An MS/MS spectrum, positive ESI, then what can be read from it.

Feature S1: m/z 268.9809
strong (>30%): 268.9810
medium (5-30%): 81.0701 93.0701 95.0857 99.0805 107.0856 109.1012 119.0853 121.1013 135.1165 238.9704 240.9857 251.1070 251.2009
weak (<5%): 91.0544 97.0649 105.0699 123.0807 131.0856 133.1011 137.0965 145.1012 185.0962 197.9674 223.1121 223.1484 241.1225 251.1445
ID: Precursor loses CO to 240.9857, CH2O to 238.9704. tR 8.9 min.

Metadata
Source given for the study: environmental samples
Instrument: Q Exactive
Preparation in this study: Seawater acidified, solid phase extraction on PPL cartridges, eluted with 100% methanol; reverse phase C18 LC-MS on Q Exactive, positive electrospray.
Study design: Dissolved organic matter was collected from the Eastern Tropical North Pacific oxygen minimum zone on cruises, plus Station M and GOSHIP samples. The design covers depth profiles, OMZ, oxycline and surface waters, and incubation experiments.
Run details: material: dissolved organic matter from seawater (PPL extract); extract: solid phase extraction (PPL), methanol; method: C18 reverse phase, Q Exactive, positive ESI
Title: Lab ETNP 2017 and 2018
Repository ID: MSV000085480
